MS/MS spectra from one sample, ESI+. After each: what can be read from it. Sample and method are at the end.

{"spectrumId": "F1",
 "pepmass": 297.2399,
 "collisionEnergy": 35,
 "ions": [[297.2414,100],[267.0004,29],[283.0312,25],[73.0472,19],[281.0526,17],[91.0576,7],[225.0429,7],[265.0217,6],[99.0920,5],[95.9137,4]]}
Composition C16H34NaO3+; not identified further. Another ion of the same compound would help confirm this. Observed at 3.7 min.

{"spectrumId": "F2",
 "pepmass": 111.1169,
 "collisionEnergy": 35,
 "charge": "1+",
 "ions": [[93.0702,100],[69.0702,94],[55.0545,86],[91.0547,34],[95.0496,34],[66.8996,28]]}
Composition C8H15+; not identified further. The spectrum may be mixed. Observed at 3.7 min.

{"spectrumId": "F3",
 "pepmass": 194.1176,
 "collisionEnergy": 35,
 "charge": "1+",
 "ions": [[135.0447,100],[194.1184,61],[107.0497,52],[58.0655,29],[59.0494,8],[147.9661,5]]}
Tentatively (4-carboxyphenyl)methyl-trimethylazanium, C[N+](C)(C)Cc1ccc(C(=O)O)cc1 (C11H16NO2, [M]+). Estimated probability 0.56. Observed at 3.7 min.
Structure candidates for C11H16NO2 [M]+, most likely first: (4-carboxyphenyl)methyl-trimethylazanium, C[N+](C)(C)Cc1ccc(C(=O)O)cc1: 0.56; (3-carboxyphenyl)methyl-trimethylazanium, C[N+](C)(C)Cc1cccc(C(=O)O)c1: 0.06; other: 0.38
Assigned peaks: 194.1184 C11H16NO2+ (precursor); 135.0447 C8H7O2+; 107.0497 C7H7O+; 59.0494 C3H7O+; 58.0655 C3H8N+

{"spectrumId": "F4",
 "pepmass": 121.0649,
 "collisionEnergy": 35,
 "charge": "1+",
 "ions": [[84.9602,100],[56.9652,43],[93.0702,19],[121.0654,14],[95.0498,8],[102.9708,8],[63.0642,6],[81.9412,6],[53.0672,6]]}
Best ion formula, uncertain: C8H9O+. This spectrum alone may not be enough to confirm it. Some main peaks are unassigned, so the spectrum may be mixed. The spectrum may be mixed. Observed at 3.8 min.

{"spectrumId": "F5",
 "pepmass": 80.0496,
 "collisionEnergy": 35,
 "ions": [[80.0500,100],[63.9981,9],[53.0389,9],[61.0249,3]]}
Best ion formula, uncertain: C5H6N+. Observed at 3.8 min.

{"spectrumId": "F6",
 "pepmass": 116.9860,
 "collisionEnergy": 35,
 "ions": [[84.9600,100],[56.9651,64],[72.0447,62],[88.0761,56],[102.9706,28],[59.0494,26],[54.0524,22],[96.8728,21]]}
Likely inorganic or metal-containing ion. A better scan would help confirm this. Estimated probability 0.78. Observed at 3.8 min.

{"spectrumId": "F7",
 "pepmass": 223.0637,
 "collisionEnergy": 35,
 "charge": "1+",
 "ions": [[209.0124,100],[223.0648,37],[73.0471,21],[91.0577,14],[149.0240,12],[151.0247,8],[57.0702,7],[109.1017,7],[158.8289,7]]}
Likely metal adduct ion. Estimated probability 0.55. Observed at 3.8 min.

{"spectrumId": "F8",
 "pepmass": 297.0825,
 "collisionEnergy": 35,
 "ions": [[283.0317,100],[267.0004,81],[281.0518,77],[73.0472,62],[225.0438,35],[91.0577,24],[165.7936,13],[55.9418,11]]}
Probably not a sample metabolite as such: iron adduct ion, FeC10H25O4S+. Estimated probability 0.68. The spectrum may be mixed. Observed at 3.8 min.

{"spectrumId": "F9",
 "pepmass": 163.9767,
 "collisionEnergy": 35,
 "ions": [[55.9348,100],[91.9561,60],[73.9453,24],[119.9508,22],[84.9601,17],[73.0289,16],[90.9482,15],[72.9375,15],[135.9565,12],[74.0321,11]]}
Likely inorganic or metal-containing ion. Estimated probability 0.80. Observed at 3.8 min.

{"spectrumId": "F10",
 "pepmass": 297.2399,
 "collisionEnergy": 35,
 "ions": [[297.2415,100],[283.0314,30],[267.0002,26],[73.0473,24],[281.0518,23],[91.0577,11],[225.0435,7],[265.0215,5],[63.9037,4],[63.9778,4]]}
Composition C16H34NaO3+; not identified further. Another ion of the same compound would help confirm this. Some main peaks are unassigned, so the spectrum may be mixed. Observed at 3.8 min.

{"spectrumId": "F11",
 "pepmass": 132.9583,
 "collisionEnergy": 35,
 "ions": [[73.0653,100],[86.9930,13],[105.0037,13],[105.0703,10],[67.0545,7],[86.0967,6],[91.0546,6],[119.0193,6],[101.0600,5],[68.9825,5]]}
Unassigned. Observed at 3.8 min.

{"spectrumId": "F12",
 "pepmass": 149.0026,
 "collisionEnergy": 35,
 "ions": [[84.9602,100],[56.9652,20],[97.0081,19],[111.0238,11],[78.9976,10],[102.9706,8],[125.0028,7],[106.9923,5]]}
Probably not a sample metabolite as such: calcium adduct ion, CaC5H5N2O+. Estimated probability 0.70. Observed at 3.8 min.

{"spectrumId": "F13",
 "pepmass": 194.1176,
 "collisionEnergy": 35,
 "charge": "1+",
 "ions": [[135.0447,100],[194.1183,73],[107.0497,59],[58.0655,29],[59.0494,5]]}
Tentatively (4-carboxyphenyl)methyl-trimethylazanium, C[N+](C)(C)Cc1ccc(C(=O)O)cc1 (C11H16NO2, [M]+). Estimated probability 0.56. Observed at 3.8 min.
Structure candidates for C11H16NO2 [M]+, most likely first: (4-carboxyphenyl)methyl-trimethylazanium, C[N+](C)(C)Cc1ccc(C(=O)O)cc1: 0.56; (3-carboxyphenyl)methyl-trimethylazanium, C[N+](C)(C)Cc1cccc(C(=O)O)c1: 0.06; other: 0.38
Assigned peaks: 194.1183 C11H16NO2+ (precursor); 135.0447 C8H7O2+; 107.0497 C7H7O+; 59.0494 C3H7O+; 58.0655 C3H8N+

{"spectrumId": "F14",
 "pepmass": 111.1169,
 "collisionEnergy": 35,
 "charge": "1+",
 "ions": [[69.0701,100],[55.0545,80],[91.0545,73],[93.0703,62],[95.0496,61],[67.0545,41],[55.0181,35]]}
Composition C8H15+; not identified further. Observed at 3.8 min.

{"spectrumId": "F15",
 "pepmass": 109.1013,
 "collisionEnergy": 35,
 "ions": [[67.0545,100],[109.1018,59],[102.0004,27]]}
Composition C8H13+; not identified further. A better scan would help confirm this. Estimated probability 0.98. Observed at 3.8 min.
Assigned peaks: 109.1018 C8H13+ (precursor); 67.0545 C5H7+

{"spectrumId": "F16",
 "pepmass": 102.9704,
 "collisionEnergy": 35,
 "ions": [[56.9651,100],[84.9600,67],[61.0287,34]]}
Likely inorganic or metal-containing ion. A better scan would help confirm this. Estimated probability 0.78. Observed at 3.8 min.

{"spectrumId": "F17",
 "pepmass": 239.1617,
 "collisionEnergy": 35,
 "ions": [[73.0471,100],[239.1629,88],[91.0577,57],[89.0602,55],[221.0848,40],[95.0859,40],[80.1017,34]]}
Likely siloxane background ion. Estimated probability 0.95. The spectrum may be mixed. Observed at 3.8 min.

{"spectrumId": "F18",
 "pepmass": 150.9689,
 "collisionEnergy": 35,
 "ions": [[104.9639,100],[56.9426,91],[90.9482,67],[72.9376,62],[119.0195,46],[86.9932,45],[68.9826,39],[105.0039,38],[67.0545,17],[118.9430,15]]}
Probably not a sample metabolite as such: iron adduct ion, FeC2H7O4+. Estimated probability 0.97. Observed at 3.8 min.

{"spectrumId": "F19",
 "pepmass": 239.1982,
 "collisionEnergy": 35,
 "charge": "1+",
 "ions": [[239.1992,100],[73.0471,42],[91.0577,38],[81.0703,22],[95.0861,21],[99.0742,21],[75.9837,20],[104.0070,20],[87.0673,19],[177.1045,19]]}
Likely siloxane background ion. A better scan would help confirm this. Estimated probability 0.93. Observed at 3.8 min.

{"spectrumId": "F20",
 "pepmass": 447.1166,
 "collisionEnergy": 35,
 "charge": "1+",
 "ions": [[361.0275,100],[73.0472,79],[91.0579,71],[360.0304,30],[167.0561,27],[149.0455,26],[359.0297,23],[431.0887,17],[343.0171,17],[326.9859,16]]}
Small ions: 149.0455 C5H9O5+. Observed at 3.8 min.

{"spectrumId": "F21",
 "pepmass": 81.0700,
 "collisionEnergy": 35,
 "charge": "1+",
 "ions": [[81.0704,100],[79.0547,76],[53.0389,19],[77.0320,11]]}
Best ion formula, uncertain: C6H9+. Observed at 3.8 min.

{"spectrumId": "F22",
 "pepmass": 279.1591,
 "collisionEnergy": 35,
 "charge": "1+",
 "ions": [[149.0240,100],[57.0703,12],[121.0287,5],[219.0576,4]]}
[M+H]+ of C16H22O4; probably Dibutyl phthalate, CCCCOC(=O)c1ccccc1C(=O)OCCCC or a near isomer. Estimated probability 0.82. Observed at 3.8 min.
Structure candidates for C16H22O4 [M+H]+, most likely first: Dibutyl phthalate, CCCCOC(=O)c1ccccc1C(=O)OCCCC: 0.82; Diisobutyl phthalate, CC(C)COC(=O)c1ccccc1C(=O)OCC(C)C: 0.06; other: 0.12
Assigned peaks: 149.0240 C8H5O3+; 121.0287 C7H5O2+; 57.0703 C4H9+

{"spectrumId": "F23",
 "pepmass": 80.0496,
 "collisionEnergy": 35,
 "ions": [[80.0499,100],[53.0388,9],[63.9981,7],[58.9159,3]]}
Best ion formula, uncertain: C5H6N+. Observed at 3.8 min.

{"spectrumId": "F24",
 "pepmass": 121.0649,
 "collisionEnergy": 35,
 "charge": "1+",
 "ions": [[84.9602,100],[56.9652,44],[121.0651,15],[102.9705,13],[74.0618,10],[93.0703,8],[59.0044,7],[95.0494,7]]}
Best ion formula, uncertain: C8H9O+. This spectrum alone may not be enough to confirm it. Some main peaks are unassigned, so the spectrum may be mixed. The spectrum may be mixed. Observed at 3.8 min.

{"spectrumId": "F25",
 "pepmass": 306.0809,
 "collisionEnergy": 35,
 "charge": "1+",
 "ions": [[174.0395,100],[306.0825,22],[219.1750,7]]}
Tentatively Guanosine, Nc1nc2c(ncn2C2OC(CO)C(O)C2O)c(=O)[nH]1 or a related isomer (C10H13N5O5, [M+Na]+). A better scan would help confirm this. Estimated probability 0.57. Observed at 3.9 min.
Structure candidates for C10H13N5O5 [M+Na]+, most likely first: Guanosine, Nc1nc2c(ncn2C2OC(CO)C(O)C2O)c(=O)[nH]1: 0.28; other: 0.72
Assigned peaks: 306.0825 C10H13N5NaO5+ (precursor); 174.0395 C5H5N5NaO+

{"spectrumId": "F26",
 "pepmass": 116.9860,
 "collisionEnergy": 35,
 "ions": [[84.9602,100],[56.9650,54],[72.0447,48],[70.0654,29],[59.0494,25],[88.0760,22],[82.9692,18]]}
Likely inorganic or metal-containing ion. A better scan would help confirm this. Estimated probability 0.78. Observed at 3.9 min.

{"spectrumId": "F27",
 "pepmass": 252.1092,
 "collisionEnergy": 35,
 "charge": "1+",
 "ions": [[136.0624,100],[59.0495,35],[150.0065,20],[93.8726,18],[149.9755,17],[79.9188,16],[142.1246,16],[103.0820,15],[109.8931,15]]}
Likely formula C10H13N5O3 ([M+H]+, ion C10H14N5O3+). Estimated probability 0.70. Observed at 3.9 min.
Structure candidates for C10H13N5O3 [M+H]+, most likely first: cordycepin, Nc1ncnc2c1ncn2C1OC(CO)CC1O: 0.33; 5'-deoxyadenosine, CC1OC(n2cnc3c(N)ncnc32)C(O)C1O: 0.03; other: 0.64
Assigned peaks: 136.0624 C5H6N5+; 59.0495 C3H7O+

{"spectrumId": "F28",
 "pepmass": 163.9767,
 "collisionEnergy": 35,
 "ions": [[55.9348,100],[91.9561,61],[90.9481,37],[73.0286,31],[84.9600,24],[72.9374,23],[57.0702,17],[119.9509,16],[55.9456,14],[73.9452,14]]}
Likely inorganic or metal-containing ion. Estimated probability 0.80. Observed at 3.9 min.

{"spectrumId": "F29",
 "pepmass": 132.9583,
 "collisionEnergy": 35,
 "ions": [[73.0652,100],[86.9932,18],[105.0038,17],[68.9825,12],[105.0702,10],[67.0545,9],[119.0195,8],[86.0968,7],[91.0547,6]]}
Not annotated. Observed at 3.9 min.

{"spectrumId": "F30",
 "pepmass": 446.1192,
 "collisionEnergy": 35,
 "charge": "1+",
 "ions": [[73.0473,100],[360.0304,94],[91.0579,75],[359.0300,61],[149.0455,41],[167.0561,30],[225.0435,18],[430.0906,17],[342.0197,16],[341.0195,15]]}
Likely siloxane background ion. Estimated probability 0.95. Observed at 3.9 min.

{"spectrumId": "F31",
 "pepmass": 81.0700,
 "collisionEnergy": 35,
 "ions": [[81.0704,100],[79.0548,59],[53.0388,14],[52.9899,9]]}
Composition C6H9+; not identified further. A better scan would help confirm this. Observed at 3.9 min.

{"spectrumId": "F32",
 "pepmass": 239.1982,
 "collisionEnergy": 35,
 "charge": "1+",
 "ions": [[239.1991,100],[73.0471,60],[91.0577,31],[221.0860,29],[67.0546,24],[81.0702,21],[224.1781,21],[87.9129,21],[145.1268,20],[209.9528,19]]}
Likely siloxane background ion. A better scan would help confirm this. Estimated probability 0.93. Observed at 3.9 min.

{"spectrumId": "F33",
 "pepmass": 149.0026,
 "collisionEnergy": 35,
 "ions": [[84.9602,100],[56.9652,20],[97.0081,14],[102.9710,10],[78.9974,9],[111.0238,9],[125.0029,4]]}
Probably not a sample metabolite as such: calcium adduct ion, CaC5H5N2O+. Estimated probability 0.70. Observed at 3.9 min.

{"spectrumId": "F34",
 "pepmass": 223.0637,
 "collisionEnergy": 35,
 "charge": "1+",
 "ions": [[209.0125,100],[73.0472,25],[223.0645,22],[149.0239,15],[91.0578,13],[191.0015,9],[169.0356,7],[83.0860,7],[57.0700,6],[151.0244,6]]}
Likely metal adduct ion. Estimated probability 0.55. Observed at 3.9 min.

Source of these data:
Organism or sample type: Vibrio cholerae
Instrument: Thermo Fusion Orbitrap
Run details: material: bacterial cells; strain: N16961 background; method: rp pos
Project: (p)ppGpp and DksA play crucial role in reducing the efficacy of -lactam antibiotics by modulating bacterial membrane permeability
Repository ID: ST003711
